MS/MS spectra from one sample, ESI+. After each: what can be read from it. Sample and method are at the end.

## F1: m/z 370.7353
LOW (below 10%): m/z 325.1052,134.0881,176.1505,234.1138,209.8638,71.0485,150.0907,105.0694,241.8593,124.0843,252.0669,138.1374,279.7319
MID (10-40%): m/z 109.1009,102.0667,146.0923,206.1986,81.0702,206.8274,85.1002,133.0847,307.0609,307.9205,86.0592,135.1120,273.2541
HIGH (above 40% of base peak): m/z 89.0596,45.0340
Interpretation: Fragments with one fitting formula: 135.1120 C5H15N2O2+, 109.1009 C8H13+, 105.0694 C8H9+, 89.0596 C4H9O2+, 86.0592 C4H8NO+, 81.0702 C6H9+, 45.0340 C2H5O+.

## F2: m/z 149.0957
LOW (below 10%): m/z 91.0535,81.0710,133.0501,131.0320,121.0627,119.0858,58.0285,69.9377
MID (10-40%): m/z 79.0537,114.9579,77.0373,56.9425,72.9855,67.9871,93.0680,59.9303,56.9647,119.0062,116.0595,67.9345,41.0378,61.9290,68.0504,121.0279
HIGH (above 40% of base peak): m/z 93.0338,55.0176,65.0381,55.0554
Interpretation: The ion is C10H13O+.

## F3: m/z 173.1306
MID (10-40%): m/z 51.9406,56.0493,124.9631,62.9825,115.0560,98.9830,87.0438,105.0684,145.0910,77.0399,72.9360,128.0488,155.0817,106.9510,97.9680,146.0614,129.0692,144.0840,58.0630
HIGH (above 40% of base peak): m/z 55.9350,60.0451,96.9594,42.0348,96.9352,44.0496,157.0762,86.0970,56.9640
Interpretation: Mass differences fit C5H8 to 105.0684. Fragments with one fitting formula: 129.0692 C10H9+, 86.0970 C5H12N+, 60.0451 C2H6NO+, 44.0496 C2H6N+.

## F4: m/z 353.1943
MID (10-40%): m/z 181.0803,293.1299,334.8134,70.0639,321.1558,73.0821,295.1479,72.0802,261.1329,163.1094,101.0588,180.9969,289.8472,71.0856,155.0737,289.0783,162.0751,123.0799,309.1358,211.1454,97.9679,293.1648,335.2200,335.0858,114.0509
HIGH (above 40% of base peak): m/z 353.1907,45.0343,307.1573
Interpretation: Fragments with one fitting formula: 72.0802 C4H10N+, 71.0856 C5H11+.

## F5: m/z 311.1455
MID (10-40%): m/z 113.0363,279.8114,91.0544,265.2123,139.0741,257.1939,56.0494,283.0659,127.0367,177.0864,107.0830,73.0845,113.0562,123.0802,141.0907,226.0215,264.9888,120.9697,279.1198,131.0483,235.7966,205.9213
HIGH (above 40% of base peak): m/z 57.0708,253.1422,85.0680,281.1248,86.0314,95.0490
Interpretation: Mass differences fit CH4O to 279.1198. Fragments with one fitting formula: 95.0490 C6H7O+, 91.0544 C7H7+, 56.0494 C3H6N+.

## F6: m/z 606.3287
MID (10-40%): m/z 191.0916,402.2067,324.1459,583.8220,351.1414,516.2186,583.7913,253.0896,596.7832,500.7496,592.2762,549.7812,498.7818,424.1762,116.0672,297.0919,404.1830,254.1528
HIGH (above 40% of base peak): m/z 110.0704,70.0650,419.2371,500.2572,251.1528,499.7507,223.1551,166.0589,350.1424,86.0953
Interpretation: Fragments with one fitting formula: 110.0704 C5H8N3+, 70.0650 C4H8N+.

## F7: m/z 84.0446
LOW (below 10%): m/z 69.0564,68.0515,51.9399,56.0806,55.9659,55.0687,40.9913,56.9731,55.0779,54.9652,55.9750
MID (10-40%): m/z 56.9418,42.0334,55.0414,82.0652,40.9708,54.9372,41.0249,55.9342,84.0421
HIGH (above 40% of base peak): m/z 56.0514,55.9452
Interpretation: Mass differences fit C2H2O to 42.0334. Fragments with one fitting formula: 42.0334 C2H4N+.

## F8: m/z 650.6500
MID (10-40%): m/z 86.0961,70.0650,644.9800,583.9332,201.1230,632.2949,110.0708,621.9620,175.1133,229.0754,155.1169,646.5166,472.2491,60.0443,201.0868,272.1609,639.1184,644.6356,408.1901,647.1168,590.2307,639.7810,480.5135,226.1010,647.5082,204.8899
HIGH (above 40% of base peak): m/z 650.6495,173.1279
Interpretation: Fragments with one fitting formula: 110.0708 C5H8N3+, 86.0961 C5H12N+, 70.0650 C4H8N+, 60.0443 C2H6NO+.

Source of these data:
Species: Homo sapiens
MS platform: 6545 Q-TOF LC/MS
Study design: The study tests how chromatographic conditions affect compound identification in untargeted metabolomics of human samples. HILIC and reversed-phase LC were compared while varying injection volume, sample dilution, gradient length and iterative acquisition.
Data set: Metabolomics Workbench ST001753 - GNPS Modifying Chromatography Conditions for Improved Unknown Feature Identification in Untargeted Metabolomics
Tags: GNPS
Repository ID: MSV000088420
